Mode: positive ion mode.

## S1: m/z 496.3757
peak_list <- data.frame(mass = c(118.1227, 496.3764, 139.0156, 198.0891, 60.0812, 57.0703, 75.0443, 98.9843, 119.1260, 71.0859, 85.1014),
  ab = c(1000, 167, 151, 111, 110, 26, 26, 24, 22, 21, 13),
  ion = c("C6H16NO+", "C25H55NO6P+ (precursor)", "C3H8O4P+", "C6H17NO4P+", "C3H10N+", NA, NA, NA, NA, NA, NA))
Interpretation: The ion is C25H55NO6P+. (p = 0.99). Retention 268 s.
Ranked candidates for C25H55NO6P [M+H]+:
CCCCCCCCCCCCCCCCOCC(O)COP(=O)(O)OCCC[N+](C)(C)C: 30%
other: 70%

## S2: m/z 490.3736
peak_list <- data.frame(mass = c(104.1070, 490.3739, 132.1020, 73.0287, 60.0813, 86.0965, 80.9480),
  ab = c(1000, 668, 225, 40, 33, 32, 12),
  ion = c("C5H14NO+", "C26H52NO7+ (precursor)", "C6H14NO2+", "C3H5O2+", NA, NA, NA))
Interpretation: Likely LDGCC 16:0, CCCCCCCCCCCCCCCC(=O)OCC(O)COC(OCC[N+](C)(C)C)C(=O)[O-] or a close isomer (C26H51NO7, [M+H]+). (p = 0.84). Retention 269 s.
Ranked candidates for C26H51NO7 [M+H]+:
LDGCC 16:0, CCCCCCCCCCCCCCCC(=O)OCC(O)COC(OCC[N+](C)(C)C)C(=O)[O-]: 84%
other: 16%

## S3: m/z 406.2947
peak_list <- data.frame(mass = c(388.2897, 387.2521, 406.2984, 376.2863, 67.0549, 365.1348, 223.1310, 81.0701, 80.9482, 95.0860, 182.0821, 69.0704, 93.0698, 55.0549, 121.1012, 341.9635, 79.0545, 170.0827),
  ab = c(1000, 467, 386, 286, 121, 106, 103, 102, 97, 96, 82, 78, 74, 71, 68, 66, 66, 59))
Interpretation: Best ion formula, uncertain: C24H40NO4+. Retention 272 s.

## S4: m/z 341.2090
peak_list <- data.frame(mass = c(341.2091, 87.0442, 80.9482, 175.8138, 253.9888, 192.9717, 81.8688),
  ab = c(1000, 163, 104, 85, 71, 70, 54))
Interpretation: Best ion formula, uncertain: C20H30NaO3+. A better scan would help confirm this. Retention 273 s.

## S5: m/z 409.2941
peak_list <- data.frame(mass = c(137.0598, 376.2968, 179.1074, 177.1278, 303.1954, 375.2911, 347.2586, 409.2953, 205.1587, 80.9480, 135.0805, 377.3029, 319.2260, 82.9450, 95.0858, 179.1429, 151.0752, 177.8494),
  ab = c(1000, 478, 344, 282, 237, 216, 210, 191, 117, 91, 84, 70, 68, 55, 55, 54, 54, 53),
  ion = c("C8H9O2+", NA, "C11H15O2+", "C12H17O+", NA, NA, "C22H35O3+ loss of C2H6O2", "C24H41O5+ (precursor)", "C14H21O+", NA, "C9H11O+", NA, "C20H31O3+ loss of C4H10O2", NA, "C7H11+", "C12H19O+", "C9H11O2+", NA))
Interpretation: Ion C24H41O5+, likely [M+H]+ of C24H40O5; structure open. (p = 0.75). Retention 273 s.

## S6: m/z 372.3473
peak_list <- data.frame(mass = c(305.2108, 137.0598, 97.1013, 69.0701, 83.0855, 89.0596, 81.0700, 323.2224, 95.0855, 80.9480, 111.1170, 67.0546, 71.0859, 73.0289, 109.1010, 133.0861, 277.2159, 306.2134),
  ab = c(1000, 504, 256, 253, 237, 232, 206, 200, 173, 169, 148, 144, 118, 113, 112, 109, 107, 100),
  ion = c(NA, NA, "C7H13+", "C5H9+", "C6H11+", NA, "C6H9+", NA, "C7H11+", NA, "C8H15+", "C5H7+", "C5H11+", "C3H5O2+", "C8H13+", NA, NA, NA))
Interpretation: Ion C22H46NO3+, likely [M+NH4]+ of C22H42O3; structure open. (p = 0.93). Retention 274 s.

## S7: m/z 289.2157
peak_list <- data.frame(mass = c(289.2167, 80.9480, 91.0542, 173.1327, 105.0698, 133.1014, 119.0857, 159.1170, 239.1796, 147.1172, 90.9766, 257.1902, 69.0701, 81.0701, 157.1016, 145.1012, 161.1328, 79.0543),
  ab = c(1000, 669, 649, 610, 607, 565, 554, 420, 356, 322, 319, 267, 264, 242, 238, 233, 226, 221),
  ion = c("C19H29O2+ (precursor)", NA, "C7H7+ loss of C12H22O2", "C13H17+ loss of C6H12O2", "C8H9+ loss of C11H20O2", "C10H13+ loss of C9H16O2", "C9H11+ loss of C10H18O2", "C12H15+ loss of C7H14O2", "C18H23+ loss of CH6O2", "C11H15+ loss of C8H14O2", NA, "C18H25O+ loss of CH4O", "C5H9+", "C6H9+", "C12H13+ loss of C7H16O2", "C11H13+ loss of C8H16O2", "C12H17+ loss of C7H12O2", "C6H7+"))
Interpretation: The ion is C19H29O2+. (p = 1.00). Retention 276 s.

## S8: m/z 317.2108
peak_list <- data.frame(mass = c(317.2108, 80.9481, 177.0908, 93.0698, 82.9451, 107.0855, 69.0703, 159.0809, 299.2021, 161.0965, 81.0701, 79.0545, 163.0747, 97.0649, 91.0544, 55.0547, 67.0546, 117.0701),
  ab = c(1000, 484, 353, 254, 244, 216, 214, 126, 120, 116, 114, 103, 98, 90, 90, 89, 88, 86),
  ion = c("C20H29O3+ (precursor)", NA, "C11H13O2+ loss of C9H16O", "C7H9+", NA, "C8H11+", "C5H9+", "C11H11O+ loss of C9H18O2", "C20H27O2+ loss of H2O", "C11H13O+ loss of C9H16O2", "C6H9+", "C6H7+", "C10H11O2+ loss of C10H18O", "C6H9O+", "C7H7+", "C4H7+", "C5H7+", "C9H9+"))
Interpretation: The ion is C20H29O3+. (p = 1.00). Retention 276 s.
Ranked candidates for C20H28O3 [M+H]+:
5,6-epoxyretinoate, CC(C=CC12OC1(C)CCCC2(C)C)=CC=CC(C)=CC(=O)O: 14%
other: 86%

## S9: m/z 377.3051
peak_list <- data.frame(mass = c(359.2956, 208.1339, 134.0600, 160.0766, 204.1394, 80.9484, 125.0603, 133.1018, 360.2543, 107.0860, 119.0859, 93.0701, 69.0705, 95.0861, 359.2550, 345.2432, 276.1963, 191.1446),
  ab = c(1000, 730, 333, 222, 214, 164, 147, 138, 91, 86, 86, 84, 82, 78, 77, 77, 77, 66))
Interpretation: The ion is C24H41O3+. Some main peaks are unassigned, so the spectrum may be mixed. Retention 277 s.

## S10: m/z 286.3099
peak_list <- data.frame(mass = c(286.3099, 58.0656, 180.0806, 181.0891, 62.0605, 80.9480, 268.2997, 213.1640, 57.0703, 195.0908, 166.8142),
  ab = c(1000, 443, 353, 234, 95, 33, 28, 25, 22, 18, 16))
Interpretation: Best ion formula, uncertain: C18H40NO+. Retention 282 s.

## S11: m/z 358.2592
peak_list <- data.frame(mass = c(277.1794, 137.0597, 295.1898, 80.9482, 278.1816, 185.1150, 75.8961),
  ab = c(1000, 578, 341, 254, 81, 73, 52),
  ion = c("C17H25O3+ loss of C2H11NO2", "C8H9O2+", "C17H27O4+ loss of C2H9NO", NA, NA, NA, NA))
Interpretation: Ion C19H36NO5+, likely [M+NH4]+ of C19H32O5; structure open. (p = 0.83). Retention 283 s.
Ranked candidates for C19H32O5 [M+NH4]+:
COC(=O)CCCCCCCCCCC1(OC)OC(=O)C(C)=C1C: 45%
COC1(OC)CC(=O)C(CCCCCCCCCCO)=C(C)C1=O: 4%
other: 51%

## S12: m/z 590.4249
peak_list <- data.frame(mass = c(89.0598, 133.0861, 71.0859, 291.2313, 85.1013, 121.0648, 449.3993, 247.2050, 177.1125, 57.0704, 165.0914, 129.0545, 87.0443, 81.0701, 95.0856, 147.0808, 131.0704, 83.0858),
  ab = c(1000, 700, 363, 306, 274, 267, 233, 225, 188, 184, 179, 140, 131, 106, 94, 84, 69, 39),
  ion = c(NA, NA, "C5H11+", "C19H31O2+", "C6H13+", "C8H9O+", "C29H53O3+ loss of C2H7NO6", "C17H27O+", NA, "C4H9+", "C10H13O2+", "C6H9O3+", "C4H7O2+", "C6H9+", "C7H11+", "C10H11O+", "C6H11O3+", NA))
Interpretation: [M+NH4]+ of C31H56O9; a weak lead is CCCCCCCCCc1ccc(OCCOCCOCCOCCOCCOCCOCCOCCO)cc1 or something close to it. (p = 0.53). Retention 284 s.
Ranked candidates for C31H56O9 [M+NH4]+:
CCCCCCCCCc1ccc(OCCOCCOCCOCCOCCOCCOCCOCCO)cc1: 42%
CCCCCCC(C)(C)c1ccc(OCCOCCOCCOCCOCCOCCOCCOCCO)cc1: 7%
CCC(C)CCC(CC)c1ccc(OCCOCCOCCOCCOCCOCCOCCOCCO)cc1: 3%
other: 48%

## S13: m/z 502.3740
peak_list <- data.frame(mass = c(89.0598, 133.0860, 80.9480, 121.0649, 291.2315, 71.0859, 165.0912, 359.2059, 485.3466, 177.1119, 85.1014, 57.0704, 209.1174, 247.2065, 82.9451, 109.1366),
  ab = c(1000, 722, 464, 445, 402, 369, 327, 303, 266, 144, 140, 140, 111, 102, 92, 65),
  ion = c(NA, NA, NA, "C8H9O+", NA, "C5H11+", "C10H13O2+", "C18H31O7+ loss of C9H21N", "C27H49O7+ loss of NH3", NA, "C6H13+", "C4H9+", "C12H17O3+", "C17H27O+", NA, NA))
Interpretation: [M+NH4]+ of C27H48O7; a weak lead is CCCCCCCCCc1ccc(OCCOCCOCCOCCOCCOCCO)cc1 or something close to it. (p = 0.51). Retention 288 s.
Ranked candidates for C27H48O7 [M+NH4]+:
CCCCCCC(C)(C)c1ccc(OCCOCCOCCOCCOCCOCCO)cc1: 21%
CCCCCCCCCc1ccc(OCCOCCOCCOCCOCCOCCO)cc1: 14%
other: 65%

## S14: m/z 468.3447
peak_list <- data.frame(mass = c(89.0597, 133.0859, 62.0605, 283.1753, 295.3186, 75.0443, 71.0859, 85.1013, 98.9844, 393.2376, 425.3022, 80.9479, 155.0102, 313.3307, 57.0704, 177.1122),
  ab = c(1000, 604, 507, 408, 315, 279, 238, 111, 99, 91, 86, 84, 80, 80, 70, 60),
  ion = c(NA, NA, "C2H8NO+", NA, NA, "C3H7O2+", "C5H11+", "C6H13+", "H4O4P+", NA, "C21H46O6P+ loss of C2H5N", NA, "C3H8O5P+", NA, "C4H9+", NA))
Interpretation: Tentatively the lipid LPE O-18:0 (C23H50NO6P, [M+H]+). (p = 0.58). Retention 290 s.

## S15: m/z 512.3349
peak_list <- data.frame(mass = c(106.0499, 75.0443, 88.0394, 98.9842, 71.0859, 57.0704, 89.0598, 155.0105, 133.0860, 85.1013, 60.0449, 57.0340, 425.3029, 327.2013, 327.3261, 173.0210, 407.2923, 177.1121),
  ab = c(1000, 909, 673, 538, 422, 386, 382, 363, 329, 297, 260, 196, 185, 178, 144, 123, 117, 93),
  ion = c("C3H8NO3+", "C3H7O2+", "C3H6NO2+", "H4O4P+", "C5H11+", "C4H9+", "C4H9O2+", "C3H8O5P+", "C6H13O3+", "C6H13+", "C2H6NO+", "C3H5O+", "C21H46O6P+ loss of C3H5NO2", NA, "C21H43O2+ loss of C3H8NO6P", "C3H10O6P+", "C21H44O5P+ loss of C3H7NO3", "C8H17O4+"))
Interpretation: Probably LPS O-18:0, C24H50NO8P, as [M+H]+. (p = 0.75). Retention 290 s.

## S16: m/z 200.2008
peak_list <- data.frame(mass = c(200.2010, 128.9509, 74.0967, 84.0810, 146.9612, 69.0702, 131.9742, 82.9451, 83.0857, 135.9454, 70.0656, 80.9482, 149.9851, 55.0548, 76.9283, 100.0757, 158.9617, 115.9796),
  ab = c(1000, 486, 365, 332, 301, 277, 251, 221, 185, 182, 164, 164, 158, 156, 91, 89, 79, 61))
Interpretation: Ion C12H26NO+, likely [M+H]+ of C12H25NO; structure open. Retention 292 s.

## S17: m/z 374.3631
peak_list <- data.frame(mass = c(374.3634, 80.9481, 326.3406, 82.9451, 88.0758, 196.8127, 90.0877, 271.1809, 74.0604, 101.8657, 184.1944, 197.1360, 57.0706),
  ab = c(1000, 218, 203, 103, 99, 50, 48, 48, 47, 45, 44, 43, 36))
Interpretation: The ion is C22H48NO3+. A better scan would help confirm this. Retention 294 s.

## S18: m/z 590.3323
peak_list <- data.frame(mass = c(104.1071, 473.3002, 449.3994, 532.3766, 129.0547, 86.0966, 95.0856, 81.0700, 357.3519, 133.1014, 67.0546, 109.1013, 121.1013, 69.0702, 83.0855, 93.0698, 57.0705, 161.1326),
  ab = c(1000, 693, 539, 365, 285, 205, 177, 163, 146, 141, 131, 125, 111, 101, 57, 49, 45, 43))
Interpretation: By mass alone: 133.1014 C10H13+, 121.1013 C9H13+, 109.1013 C8H13+, 104.1071 C5H14NO+, 95.0856 C7H11+, 86.0966 C5H12N+, 83.0855 C6H11+, 81.0700 C6H9+, 69.0702 C5H9+, 67.0546 C5H7+. Possible markers: 104.1071 (choline), 86.0966 (leucine or isoleucine immonium). Retention 294 s.

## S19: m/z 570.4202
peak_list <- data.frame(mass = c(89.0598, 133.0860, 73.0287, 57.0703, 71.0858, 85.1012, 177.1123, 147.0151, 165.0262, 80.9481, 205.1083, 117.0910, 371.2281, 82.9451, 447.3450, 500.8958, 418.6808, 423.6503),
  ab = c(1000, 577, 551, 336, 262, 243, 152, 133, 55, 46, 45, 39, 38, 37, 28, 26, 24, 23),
  ion = c("C4H9O2+", "C6H13O3+", "C3H5O2+", "C4H9+", "C5H11+", "C6H13+", "C8H17O4+", NA, NA, NA, "C9H17O5+", NA, NA, NA, NA, NA, NA, NA))
Interpretation: Ion C28H60NO10+, likely [M+NH4]+ of C28H56O10; structure open. (p = 0.90). Retention 300 s.
Ranked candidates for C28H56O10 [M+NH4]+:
CCCCCCCCCCCC(=O)OCCOCCOCCOCCOCCOCCOCCOCCO: 25%
other: 75%

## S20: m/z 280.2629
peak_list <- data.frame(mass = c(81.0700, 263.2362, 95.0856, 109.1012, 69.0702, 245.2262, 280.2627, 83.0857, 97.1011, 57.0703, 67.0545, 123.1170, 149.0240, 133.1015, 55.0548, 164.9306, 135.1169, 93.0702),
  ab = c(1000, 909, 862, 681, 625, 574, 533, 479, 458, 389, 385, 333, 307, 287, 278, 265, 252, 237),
  ion = c("C6H9+ loss of C12H25NO", "C18H31O+ loss of NH3", "C7H11+ loss of C11H23NO", "C8H13+ loss of C10H21NO", "C5H9+", "C18H29+ loss of H2O + NH3", "C18H34NO+ (precursor)", "C6H11+ loss of C12H23NO", "C7H13+ loss of C11H21NO", "C4H9+", "C5H7+", "C9H15+ loss of C9H19NO", NA, "C10H13+ loss of C8H21NO", "C4H7+", NA, "C10H15+ loss of C8H19NO", "C7H9+ loss of C11H25NO"))
Interpretation: Tentatively the lipid FA 18:2 amide (C18H33NO, [M+H]+). (p = 0.66). Retention 301 s.

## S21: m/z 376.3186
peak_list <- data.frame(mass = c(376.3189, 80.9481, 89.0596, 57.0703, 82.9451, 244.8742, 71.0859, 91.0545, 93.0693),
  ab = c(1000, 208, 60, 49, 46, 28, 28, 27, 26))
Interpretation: Best ion formula, uncertain: C24H42NO2+. A better scan would help confirm this. Retention 302 s.

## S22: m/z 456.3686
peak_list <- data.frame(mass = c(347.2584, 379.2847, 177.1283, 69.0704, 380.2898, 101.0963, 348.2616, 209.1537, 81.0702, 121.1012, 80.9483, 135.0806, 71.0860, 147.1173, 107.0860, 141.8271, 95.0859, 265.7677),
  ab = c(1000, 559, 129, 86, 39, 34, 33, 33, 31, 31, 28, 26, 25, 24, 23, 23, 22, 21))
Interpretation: By mass alone: 69.0704 C5H9+. Formula candidates: C26H50NO5+, score 0.22. Retention 304 s.

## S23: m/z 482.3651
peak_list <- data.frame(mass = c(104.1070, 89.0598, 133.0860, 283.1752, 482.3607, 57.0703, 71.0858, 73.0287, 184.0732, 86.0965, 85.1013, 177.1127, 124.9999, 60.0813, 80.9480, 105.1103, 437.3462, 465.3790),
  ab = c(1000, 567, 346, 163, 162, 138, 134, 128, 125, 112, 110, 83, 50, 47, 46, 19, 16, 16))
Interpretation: By mass alone: 104.1070 C5H14NO+, 89.0598 C4H9O2+, 86.0965 C5H12N+, 85.1013 C6H13+, 73.0287 C3H5O2+, 71.0858 C5H11+, 57.0703 C4H9+. Possible markers: 104.1070 (choline), 89.0598 (polyethylene glycol unit). Retention 304 s.

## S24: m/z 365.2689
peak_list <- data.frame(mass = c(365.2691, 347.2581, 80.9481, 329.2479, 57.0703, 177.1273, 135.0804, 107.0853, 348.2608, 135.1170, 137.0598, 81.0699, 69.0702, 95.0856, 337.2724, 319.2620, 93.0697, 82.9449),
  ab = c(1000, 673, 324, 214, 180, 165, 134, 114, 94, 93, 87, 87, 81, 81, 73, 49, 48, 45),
  ion = c("C22H37O4+ (precursor)", "C22H35O3+ loss of H2O", NA, "C22H33O2+ loss of 2 H2O", "C4H9+", "C12H17O+ loss of C10H20O3", "C9H11O+", "C8H11+", NA, "C10H15+", "C8H9O2+", "C6H9+", "C5H9+", "C7H11+", "C21H37O3+ loss of CO", "C21H35O2+ loss of CH2O2", "C7H9+", NA))
Interpretation: Ion C22H37O4+, likely [M+H]+ of C22H36O4; structure open. (p = 0.77). Retention 305 s.

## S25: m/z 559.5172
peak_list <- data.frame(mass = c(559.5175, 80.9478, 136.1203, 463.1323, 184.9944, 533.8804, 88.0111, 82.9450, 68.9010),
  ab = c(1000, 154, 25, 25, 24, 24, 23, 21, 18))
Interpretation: Reads as inorganic or metal-containing ion. A better scan would help confirm this. (p = 0.78). Retention 305 s.

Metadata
Source given for the study: environmental samples
Acquired on: Q Exactive
Study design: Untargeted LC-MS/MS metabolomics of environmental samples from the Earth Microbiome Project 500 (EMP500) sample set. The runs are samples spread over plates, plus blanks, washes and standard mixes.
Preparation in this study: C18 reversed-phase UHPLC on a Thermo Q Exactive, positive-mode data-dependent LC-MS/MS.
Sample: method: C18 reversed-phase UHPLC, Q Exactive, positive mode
Project: EMP 500 Metabolomics
